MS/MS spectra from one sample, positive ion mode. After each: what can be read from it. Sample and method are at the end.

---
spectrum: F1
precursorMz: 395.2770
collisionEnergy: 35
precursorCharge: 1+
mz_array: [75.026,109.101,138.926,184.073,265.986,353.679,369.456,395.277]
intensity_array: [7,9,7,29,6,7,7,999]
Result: Fragments with one fitting formula: 109.101 C8H13+. Tentative formulas, best first: C21H40NaO5+ (score 0.14, explains 39%). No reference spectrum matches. Retention time: 557 s.

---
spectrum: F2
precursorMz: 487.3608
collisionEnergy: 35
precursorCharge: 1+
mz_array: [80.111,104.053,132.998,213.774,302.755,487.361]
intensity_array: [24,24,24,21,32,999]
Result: Ion formula C25H52NaO7+; adduct and structure open. Another ion of the same compound would help confirm this. Retention time: 596 s.

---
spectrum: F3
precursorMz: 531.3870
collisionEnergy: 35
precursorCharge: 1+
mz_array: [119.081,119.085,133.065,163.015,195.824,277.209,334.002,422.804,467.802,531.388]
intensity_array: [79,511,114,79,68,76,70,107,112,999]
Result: Ion formula C27H56NaO8+; adduct and structure open. Another ion of the same compound would help confirm this. Retention time: 596 s.

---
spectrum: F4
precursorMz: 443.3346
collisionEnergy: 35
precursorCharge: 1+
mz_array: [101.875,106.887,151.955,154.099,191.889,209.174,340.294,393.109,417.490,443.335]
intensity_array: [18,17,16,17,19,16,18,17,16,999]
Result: Ion formula C23H48NaO6+; adduct and structure open. Another ion of the same compound would help confirm this. Retention time: 596 s.

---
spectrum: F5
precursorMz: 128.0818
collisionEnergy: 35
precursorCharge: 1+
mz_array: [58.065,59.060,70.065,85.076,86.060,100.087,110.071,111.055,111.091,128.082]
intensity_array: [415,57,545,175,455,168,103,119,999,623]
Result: Tentative composition C5H10N3O+. Estimated probability 0.80. The spectrum may be mixed. Retention time: 609 s.
Assigned peaks: 58.065 = C3H8N+ (C2H2N2O lost); 59.060 = C2H7N2+ (C3H3NO lost); 70.065 = C4H8N+ (CH2N2O lost); 85.076 = C4H9N2+ (HNCO lost); 86.060 = C4H8NO+ (CH2N2 lost); 100.087 = C4H10N3+ (CO lost); 110.071 = C5H8N3+ (H2O lost); 111.055 = C5H7N2O+ (NH3 lost); 128.082 = C5H10N3O+ precursor

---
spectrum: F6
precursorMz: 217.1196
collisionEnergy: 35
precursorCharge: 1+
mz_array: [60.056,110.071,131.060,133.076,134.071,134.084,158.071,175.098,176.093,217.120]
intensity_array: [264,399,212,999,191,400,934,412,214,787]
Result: C10H13N6+; most likely C10H12N6 as [M+H]+. No structure assigned. Estimated probability 0.75. Retention time: 621 s.
Assigned peaks: 110.071 = C5H8N3+ (C5H5N3 lost); 131.060 = C8H7N2+ (C2H6N4 lost); 133.076 = C8H9N2+ (C2H4N4 lost); 134.071 = C7H8N3+ (C3H5N3 lost); 134.084 = C8H10N2+•; 158.071 = C9H8N3+ (CH5N3 lost); 175.098 = C9H11N4+ (CH2N2 lost); 176.093 = C8H10N5+ (C2H3N lost); 217.120 = C10H13N6+ precursor

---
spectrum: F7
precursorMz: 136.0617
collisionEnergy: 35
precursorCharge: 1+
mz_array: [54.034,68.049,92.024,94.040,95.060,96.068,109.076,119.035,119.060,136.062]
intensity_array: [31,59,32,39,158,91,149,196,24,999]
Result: Ion formula C5H6N5+; adduct and structure open. Retention time: 638 s.

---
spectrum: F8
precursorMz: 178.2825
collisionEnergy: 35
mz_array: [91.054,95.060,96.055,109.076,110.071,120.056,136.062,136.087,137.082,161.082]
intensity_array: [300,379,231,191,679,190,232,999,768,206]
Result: No confident formula. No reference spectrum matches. The spectrum may be mixed. Retention time: 643 s.

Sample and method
Organism or sample type: Homo sapiens
Acquired on: Thermo Orbitrap Fusion Lumos Tribrid
Method: reversed-phase positive mode
Clinical group: leukemia
Material: pre-infusion CD19 CAR-T cells
This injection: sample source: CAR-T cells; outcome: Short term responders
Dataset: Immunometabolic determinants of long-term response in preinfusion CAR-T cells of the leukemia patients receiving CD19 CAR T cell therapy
